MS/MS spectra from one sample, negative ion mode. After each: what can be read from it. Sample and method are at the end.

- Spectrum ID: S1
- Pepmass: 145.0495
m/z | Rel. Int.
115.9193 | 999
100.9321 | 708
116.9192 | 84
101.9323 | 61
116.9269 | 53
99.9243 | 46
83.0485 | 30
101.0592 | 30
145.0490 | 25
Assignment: Likely inorganic or metal-containing ion. (p = 0.80) The spectrum may be mixed. RT = 9.9 min Collision energy 21.5.

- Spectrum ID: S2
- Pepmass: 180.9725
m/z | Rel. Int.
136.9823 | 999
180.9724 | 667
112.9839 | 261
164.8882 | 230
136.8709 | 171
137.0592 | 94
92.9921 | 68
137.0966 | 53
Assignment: Likely inorganic or metal-containing ion. (p = 0.80). RT = 9.9 min Collision energy 21.5.

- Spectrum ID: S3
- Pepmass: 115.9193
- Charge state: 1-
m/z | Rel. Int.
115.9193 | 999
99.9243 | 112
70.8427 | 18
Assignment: Likely inorganic or metal-containing ion. This scan alone may not settle the call. (p = 0.78). RT = 10.0 min Collision energy 21.5.

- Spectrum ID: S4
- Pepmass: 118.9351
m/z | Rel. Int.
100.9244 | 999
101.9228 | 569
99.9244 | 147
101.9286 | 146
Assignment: Likely inorganic or metal-containing ion. (p = 0.80) The spectrum may be mixed. RT = 10.0 min Collision energy 21.5.

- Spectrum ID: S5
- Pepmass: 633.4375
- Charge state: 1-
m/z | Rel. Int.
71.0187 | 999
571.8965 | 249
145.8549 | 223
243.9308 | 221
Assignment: Tentative composition C37H61O8-. This scan alone may not settle the call. Much of the strong signal is not assigned to this ion. RT = 10.0 min Collision energy 21.5.

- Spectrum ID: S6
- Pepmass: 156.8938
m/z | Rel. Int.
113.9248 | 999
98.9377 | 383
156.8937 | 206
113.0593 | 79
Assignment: Likely inorganic or metal-containing ion. (p = 0.80) The spectrum may be mixed. RT = 10.0 min Collision energy 21.5.

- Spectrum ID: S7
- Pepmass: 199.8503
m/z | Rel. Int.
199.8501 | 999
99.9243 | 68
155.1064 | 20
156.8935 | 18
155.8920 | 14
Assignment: Likely inorganic or metal-containing ion. (p = 0.80). RT = 10.0 min Collision energy 21.5.

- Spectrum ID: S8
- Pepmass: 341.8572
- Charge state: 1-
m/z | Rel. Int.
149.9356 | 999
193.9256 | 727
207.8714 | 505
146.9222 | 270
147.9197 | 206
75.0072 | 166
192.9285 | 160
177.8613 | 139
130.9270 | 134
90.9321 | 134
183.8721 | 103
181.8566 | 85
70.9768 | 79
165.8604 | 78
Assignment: Likely inorganic or metal-containing ion. (p = 0.80). RT = 10.0 min Collision energy 21.5.

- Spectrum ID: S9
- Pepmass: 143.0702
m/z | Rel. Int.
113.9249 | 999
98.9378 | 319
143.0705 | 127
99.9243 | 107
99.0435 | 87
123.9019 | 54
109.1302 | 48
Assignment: Likely inorganic or metal-containing ion. (p = 0.80) The spectrum may be mixed. RT = 9.9 min Collision energy 21.5.

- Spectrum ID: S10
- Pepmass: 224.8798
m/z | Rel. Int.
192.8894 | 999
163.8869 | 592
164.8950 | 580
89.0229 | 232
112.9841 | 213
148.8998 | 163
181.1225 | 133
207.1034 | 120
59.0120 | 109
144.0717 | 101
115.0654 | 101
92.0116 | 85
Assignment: Likely inorganic or metal-containing ion. (p = 0.80) The spectrum may be mixed. RT = 10.0 min Collision energy 21.5.

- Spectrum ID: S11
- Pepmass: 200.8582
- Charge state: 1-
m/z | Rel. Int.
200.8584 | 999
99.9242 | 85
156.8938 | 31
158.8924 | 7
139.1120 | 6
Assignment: Likely inorganic or metal-containing ion. (p = 0.80). RT = 10.0 min Collision energy 21.5.

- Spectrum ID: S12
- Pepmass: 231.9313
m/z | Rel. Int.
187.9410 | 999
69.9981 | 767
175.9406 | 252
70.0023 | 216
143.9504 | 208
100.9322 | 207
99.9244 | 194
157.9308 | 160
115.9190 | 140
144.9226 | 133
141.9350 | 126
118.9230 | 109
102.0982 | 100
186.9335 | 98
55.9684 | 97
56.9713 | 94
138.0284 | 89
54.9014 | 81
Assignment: Likely inorganic or metal-containing ion. (p = 0.80). RT = 10.0 min Collision energy 21.5.

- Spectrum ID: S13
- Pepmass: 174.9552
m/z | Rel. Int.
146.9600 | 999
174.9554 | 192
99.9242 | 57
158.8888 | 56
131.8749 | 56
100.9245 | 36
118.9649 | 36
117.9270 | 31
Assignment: Likely inorganic or metal-containing ion. (p = 0.80). RT = 10.0 min Collision energy 21.5.

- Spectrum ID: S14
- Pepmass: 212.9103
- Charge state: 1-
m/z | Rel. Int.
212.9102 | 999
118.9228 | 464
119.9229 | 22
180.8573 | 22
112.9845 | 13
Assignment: Likely inorganic or metal-containing ion. (p = 0.80). RT = 10.0 min Collision energy 21.5.

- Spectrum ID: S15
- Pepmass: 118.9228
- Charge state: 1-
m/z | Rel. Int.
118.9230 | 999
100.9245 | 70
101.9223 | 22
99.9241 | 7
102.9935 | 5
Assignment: Likely inorganic or metal-containing ion. (p = 0.80). RT = 10.0 min Collision energy 21.5.

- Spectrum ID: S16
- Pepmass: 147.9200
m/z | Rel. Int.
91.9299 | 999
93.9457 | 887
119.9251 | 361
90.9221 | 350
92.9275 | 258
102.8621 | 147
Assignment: Likely inorganic or metal-containing ion. (p = 0.80). RT = 9.9 min Collision energy 21.5.

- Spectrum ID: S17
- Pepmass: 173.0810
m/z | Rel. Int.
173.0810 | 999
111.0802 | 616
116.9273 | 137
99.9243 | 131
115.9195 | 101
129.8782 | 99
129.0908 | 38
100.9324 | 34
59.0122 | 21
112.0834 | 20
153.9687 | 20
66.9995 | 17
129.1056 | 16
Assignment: Likely inorganic or metal-containing ion. This scan alone may not settle the call. (p = 0.78). RT = 10.0 min Collision energy 21.5.

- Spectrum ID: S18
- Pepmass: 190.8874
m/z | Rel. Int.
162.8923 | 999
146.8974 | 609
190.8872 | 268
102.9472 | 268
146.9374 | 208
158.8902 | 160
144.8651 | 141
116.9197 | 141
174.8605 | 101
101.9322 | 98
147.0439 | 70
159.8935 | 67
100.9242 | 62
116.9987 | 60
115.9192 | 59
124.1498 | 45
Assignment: Likely inorganic or metal-containing ion. (p = 0.80) The spectrum may be mixed. RT = 9.9 min Collision energy 21.5.

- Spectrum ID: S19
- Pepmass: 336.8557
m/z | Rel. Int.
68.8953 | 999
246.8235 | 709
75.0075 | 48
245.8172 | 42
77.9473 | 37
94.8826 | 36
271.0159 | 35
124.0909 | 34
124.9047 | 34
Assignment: Likely inorganic or metal-containing ion. This scan alone may not settle the call. (p = 0.78). RT = 10.0 min Collision energy 21.5.

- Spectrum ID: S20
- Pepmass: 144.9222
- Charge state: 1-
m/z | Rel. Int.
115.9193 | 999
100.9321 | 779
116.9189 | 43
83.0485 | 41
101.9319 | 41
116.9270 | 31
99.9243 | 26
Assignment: Likely inorganic or metal-containing ion. (p = 0.80). RT = 10.0 min Collision energy 21.5.

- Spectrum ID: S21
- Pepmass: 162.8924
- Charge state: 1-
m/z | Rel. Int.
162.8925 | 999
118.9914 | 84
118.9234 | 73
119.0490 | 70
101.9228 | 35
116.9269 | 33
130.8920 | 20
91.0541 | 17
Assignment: Likely inorganic or metal-containing ion. This scan alone may not settle the call. (p = 0.78). RT = 9.9 min Collision energy 21.5.

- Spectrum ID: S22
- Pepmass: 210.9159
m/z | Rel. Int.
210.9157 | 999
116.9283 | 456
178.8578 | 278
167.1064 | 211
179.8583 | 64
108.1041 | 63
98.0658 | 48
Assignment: Likely inorganic or metal-containing ion. (p = 0.80) The spectrum may be mixed. RT = 9.9 min Collision energy 21.5.

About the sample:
Source: Solanum lycopersicum
Instrument: Thermo Q Exactive Plus Orbitrap
Extract: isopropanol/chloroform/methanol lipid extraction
Method: C30 reversed phase, negative mode
Material: roots
Treatment: control (no waterlogging)
Strain: Moneymaker
Sample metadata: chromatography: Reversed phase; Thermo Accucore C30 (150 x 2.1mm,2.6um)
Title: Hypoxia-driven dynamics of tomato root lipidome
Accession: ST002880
